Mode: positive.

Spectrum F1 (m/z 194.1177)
58.066 : 23 (C3H8N+)
62.015 : 1
70.942 : 3
71.952 : 26
81.070 : 1
93.069 : 1
95.085 : 1
107.049 : 3
109.101 : 2
111.968 : 26
112.967 : 6
112.979 : 11
129.979 : 12
130.989 : 15
133.102 : 1
135.044 : 75 (C8H7O2+ (loss of C3H9N))
135.117 : 2
136.047 : 2
148.977 : 2
149.000 : 1
175.148 : 1
194.117 : 100 (C11H16NO2+ precursor)
Ion C11H16NO2+, likely [M]+ of C11H16NO2; structure open. (p = 0.81). It comes off at 3.9 min.
Structure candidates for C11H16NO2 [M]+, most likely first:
- (4-carboxyphenyl)methyl-trimethylazanium, C[N+](C)(C)Cc1ccc(C(=O)O)cc1 0.48
- (3-carboxyphenyl)methyl-trimethylazanium, C[N+](C)(C)Cc1cccc(C(=O)O)c1 0.03
- not listed 0.49

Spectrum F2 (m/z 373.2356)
117.935 : 1
293.922 : 2
355.224 : 13 (C21H32NaO3+ (loss of H2O))
373.235 : 100 (C21H34NaO4+ precursor)
Best ion formula, uncertain: C21H34NaO4+. (p = 0.81). It comes off at 3.8 min.
Structure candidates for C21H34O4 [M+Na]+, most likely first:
- CCCCCC(C)(O)C=CC1CCC(=O)C1CC=CCCCC(=O)O 0.12
- CCCCCC(C)(O)C=CC1C(O)=CC(O)C1CC=CCCCC=O 0.04
- not listed 0.84

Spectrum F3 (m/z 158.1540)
57.070 : 3 (C4H9+)
58.065 : 1 (C3H8N+)
68.997 : 2
69.034 : 3 (C4H5O+ (loss of C5H15N))
70.037 : 1
70.065 : 16 (C4H8N+ (loss of C5H12O))
71.050 : 3 (C4H7O+ (loss of C5H13N))
71.086 : 17 (C5H11+ (loss of C4H9NO))
76.933 : 1
86.060 : 5 (C4H8NO+ (loss of C5H12))
87.063 : 2
88.076 : 31 (C4H10NO+ (loss of C5H10))
97.028 : 21
98.032 : 13
114.055 : 5
114.091 : 2 (C6H12NO+ (loss of C3H8))
115.058 : 4
116.107 : 6 (C6H14NO+ (loss of C3H6))
117.960 : 2
129.066 : 5
130.070 : 3
158.154 : 100 (C9H20NO+ precursor)
Ion C9H20NO+, likely [M+H]+ of C9H19NO; structure open. (p = 0.87). It comes off at 3.9 min.

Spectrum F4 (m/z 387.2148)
80.075 : 1
175.859 : 2
180.870 : 1
292.153 : 2
297.924 : 2
369.203 : 24 (C21H30NaO4+ (loss of H2O))
387.214 : 100 (C21H32NaO5+ precursor)
Best ion formula, uncertain: C21H32NaO5+. (p = 0.84). It comes off at 3.5 min.

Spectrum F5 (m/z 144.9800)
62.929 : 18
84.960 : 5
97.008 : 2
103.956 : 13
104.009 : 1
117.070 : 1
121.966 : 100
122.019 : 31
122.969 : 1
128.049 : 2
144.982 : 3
Reads as inorganic or metal-containing ion. (p = 0.80). It comes off at 3.6 min.

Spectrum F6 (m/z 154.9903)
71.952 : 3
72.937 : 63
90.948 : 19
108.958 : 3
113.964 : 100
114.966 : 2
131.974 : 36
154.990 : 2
Reads as inorganic or metal-containing ion. (p = 0.80). It comes off at 3.6 min.

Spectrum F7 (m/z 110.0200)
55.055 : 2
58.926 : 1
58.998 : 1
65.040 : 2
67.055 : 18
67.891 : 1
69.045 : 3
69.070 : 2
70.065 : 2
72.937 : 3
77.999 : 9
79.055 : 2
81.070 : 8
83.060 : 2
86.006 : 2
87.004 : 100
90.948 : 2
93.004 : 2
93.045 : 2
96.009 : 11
Reads as magnesium adduct ion (MgC2H4N3O+). A better scan would help confirm this. (p = 0.90). It comes off at 3.5 min.

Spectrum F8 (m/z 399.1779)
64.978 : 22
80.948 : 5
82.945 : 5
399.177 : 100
Best ion formula, uncertain: C21H28NaO6+. A better scan would help confirm this. It comes off at 4.0 min.

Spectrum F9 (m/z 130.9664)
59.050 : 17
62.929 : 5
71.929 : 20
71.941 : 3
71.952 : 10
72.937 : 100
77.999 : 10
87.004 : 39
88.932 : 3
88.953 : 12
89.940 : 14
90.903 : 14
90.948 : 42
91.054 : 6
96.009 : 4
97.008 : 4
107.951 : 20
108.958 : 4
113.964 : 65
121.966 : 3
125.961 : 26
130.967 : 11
Reads as inorganic or metal-containing ion. (p = 0.80). It comes off at 3.9 min.

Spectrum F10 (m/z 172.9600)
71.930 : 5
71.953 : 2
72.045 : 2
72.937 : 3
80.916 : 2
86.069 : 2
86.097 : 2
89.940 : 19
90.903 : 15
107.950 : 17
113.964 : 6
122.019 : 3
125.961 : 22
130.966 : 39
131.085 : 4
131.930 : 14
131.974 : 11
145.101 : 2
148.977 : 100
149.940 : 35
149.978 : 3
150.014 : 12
Reads as inorganic or metal-containing ion. (p = 0.80). It comes off at 3.6 min.

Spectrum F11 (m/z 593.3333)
83.086 : 2
121.993 : 2
126.091 : 3
141.175 : 2
164.071 : 2
180.102 : 3
199.186 : 2
225.139 : 2
285.160 : 8 (C17H21N2O2+)
343.165 : 44 (C19H23N2O4+)
343.207 : 2
344.173 : 100 (C19H24N2O4+•)
345.178 : 20
468.248 : 11 (C26H34N3O5+)
469.259 : 7 (C28H37O6+)
482.786 : 2
562.091 : 2
593.333 : 11 (C33H45N4O6+ precursor)
Ion C33H45N4O6+, likely [M+H]+ of C33H44N4O6; structure open. Likely class: Tetrapyrroles and derivatives. (p = 0.74). It comes off at 3.8 min.
Structure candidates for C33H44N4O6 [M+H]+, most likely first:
- CCC1=C(C)C(Cc2[nH]c(C=C3N=C(CC4NC(=O)C(C)C4CC)C(C)=C3CCC(=O)O)c(CCC(=O)O)c2C)NC1=O (in silico) 0.16
- not listed 0.84

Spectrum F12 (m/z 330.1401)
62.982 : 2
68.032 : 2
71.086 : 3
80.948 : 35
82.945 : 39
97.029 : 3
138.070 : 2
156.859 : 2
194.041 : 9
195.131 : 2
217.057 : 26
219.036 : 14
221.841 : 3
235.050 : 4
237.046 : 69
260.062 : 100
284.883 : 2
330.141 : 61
The ion is C12H20N5O6+. This ion alone may not settle the call. It comes off at 4.0 min.

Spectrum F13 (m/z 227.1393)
69.034 : 4
71.086 : 2
86.060 : 6 (C4H8NO+)
97.028 : 14 (C5H5O2+)
114.055 : 7 (C5H8NO2+)
129.066 : 11 (C5H9N2O2+ (loss of C6H10O))
132.065 : 3
157.061 : 100 (C6H9N2O3+ (*C1(CC)C(=O)NC(=O)NC1=O))
158.065 : 3
227.139 : 6 (C11H19N2O3+ precursor)
Likely pentobarbital, CCCC(C)C1(CC)C(=O)NC(=O)NC1=O (C11H18N2O3, [M+H]+). (p = 0.74). It comes off at 4.0 min.
Structure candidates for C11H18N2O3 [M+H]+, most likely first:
- pentobarbital, CCCC(C)C1(CC)C(=O)NC(=O)NC1=O 0.74
- not listed 0.26

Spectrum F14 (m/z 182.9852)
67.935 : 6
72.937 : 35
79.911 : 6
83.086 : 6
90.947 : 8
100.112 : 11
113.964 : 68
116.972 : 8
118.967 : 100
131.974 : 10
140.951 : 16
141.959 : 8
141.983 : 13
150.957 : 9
Reads as inorganic or metal-containing ion. (p = 0.80). It comes off at 3.8 min.

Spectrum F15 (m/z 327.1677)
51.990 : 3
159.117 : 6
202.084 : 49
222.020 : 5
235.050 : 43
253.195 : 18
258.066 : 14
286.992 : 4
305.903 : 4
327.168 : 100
Best ion formula, uncertain: C17H24N2NaO3+. A better scan would help confirm this. It comes off at 3.9 min.

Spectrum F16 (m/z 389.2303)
79.880 : 1
91.111 : 1
371.220 : 20 (C21H32NaO4+ (loss of H2O))
372.222 : 4
389.230 : 100 (C21H34NaO5+ precursor)
[M+Na]+ of C21H34O5; a weak lead is Arbaprostil, CCCCCC(C)(O)C=CC1C(O)CC(=O)C1CC=CCCCC(=O)O or something close to it. (p = 0.52). It comes off at 3.5 min.
Structure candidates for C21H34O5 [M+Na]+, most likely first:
- Arbaprostil, CCCCCC(C)(O)C=CC1C(O)CC(=O)C1CC=CCCCC(=O)O 0.45
- CCCCC(C)C(O)C=CC1C(O)CC(=O)C1CC=CCCCC(=O)O 0.09
- 15(R)-15-methyl Prostaglandin D2, CCCCCC(C)(O)C=CC1C(=O)CC(O)C1CC=CCCCC(=O)O 0.08
- CCCCCC(O)C=C(C)C1C(O)CC(=O)C1CC=CCCCC(=O)O 0.03
- not listed 0.35

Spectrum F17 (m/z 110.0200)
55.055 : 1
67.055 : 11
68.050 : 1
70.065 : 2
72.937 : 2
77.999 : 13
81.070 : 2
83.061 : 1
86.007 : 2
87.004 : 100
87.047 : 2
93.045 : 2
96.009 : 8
Reads as magnesium adduct ion (MgC2H4N3O+). A better scan would help confirm this. (p = 0.90). It comes off at 3.9 min.

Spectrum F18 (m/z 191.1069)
67.055 : 7 (C5H7+)
79.055 : 4 (C6H7+)
81.070 : 5 (C6H9+)
91.054 : 7 (C7H7+)
93.070 : 6 (C7H9+ (loss of C5H6O2))
117.070 : 5 (C9H9+ (loss of C3H6O2))
119.086 : 4 (C9H11+ (loss of C3H4O2))
121.101 : 8 (C9H13+ (loss of C3H2O2))
129.070 : 5 (C10H9+ (loss of C2H6O2))
131.086 : 21 (C10H11+ (loss of C2H4O2))
135.117 : 15 (C10H15+ (loss of C2O2))
139.982 : 5
145.101 : 27 (C11H13+ (loss of CH2O2))
147.080 : 5 (C10H11O+ (loss of C2H4O))
148.112 : 28
155.085 : 4 (C12H11+ (loss of 2 H2O))
160.991 : 4
163.111 : 53 (C11H15O+ (loss of CO))
167.978 : 6
173.096 : 28 (C12H13O+ (loss of H2O))
180.922 : 4
191.107 : 100 (C12H15O2+ precursor)
[M+H]+ of C12H14O2; best candidate, uncertain: Ligustilide, CCCC=C1OC(=O)C2=C1CCC=C2. (p = 0.61). It comes off at 3.5 min.
Structure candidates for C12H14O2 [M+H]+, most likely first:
- Ligustilide, CCCC=C1OC(=O)C2=C1CCC=C2 0.61
- not listed 0.39

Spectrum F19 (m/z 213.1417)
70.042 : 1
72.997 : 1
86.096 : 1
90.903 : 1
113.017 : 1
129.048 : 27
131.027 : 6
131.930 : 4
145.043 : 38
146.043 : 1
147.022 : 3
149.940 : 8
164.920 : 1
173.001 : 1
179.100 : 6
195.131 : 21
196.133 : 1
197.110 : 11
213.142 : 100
Reads as inorganic or metal-containing ion. A better scan would help confirm this. (p = 0.78). It comes off at 3.6 min.

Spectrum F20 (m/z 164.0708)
50.055 : 2
56.936 : 2
91.055 : 2
93.070 : 3
100.025 : 4
113.964 : 3
135.856 : 2
136.076 : 100 (C8H10NO+ (loss of CO))
137.079 : 3
140.030 : 2
147.002 : 2
148.088 : 2
164.070 : 35 (C9H10NO2+ precursor)
The ion is C9H10NO2+. A better scan would help confirm this. (p = 0.97). It comes off at 3.5 min.
Structure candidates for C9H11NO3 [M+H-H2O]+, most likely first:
- Tyrosine, NC(Cc1ccc(O)cc1)C(=O)O 0.27
- not listed 0.73

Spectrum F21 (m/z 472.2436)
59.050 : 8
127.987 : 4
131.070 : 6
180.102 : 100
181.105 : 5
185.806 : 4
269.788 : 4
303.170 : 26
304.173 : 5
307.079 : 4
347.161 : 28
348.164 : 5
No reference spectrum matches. Formula: undetermined. Low-mass fragments fit 131.070 C6H11O3+, 59.050 C3H7O+. It comes off at 3.8 min.

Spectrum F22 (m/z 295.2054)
69.070 : 5 (C5H9+)
81.070 : 9 (C6H9+)
85.065 : 7 (C5H9O+)
108.143 : 5
159.118 : 6 (C12H15+)
183.116 : 5 (C14H15+)
221.134 : 5
227.143 : 5 (C16H19O+ (loss of C5H8))
237.165 : 7
239.145 : 21
251.179 : 8 (C19H23+ (loss of C2H4O))
267.176 : 6
277.195 : 18 (C21H25+ (loss of H2O))
295.205 : 100 (C21H27O+ precursor)
The ion is C21H27O+. A better scan would help confirm this. (p = 0.98). It comes off at 3.6 min.
Structure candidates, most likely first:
- dydrogesterone, CC(=O)C1CCC2C3C=CC4=CC(=O)CCC4(C)C3CCC12C as [M+H-H2O]+ 0.43
- C#CC1(O)C=CC2C3CCC4CC(=O)CCC4(C)C3CCC21C as [M+H-H2O]+ 0.04
- 2,6,11,15-tetramethylheptadeca-2,4,6,8,10,12,14,16-octaenal, C=CC(C)=CC=CC(C)=CC=CC=C(C)C=CC=C(C)C=O as [M+H]+ 0.04
- CC(C)(O)c1ccc2c(c1)CCC1C2CCC2(C)C(=O)CCC12 as [M+H-H2O]+ (in silico) 0.03
- not listed 0.46

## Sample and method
Source: Rattus
Instrument: Q Exactive
Preparation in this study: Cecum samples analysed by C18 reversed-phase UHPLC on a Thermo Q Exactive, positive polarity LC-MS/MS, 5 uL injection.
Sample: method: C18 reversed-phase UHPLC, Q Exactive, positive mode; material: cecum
Data set: SEED - Rat Cecum
MassIVE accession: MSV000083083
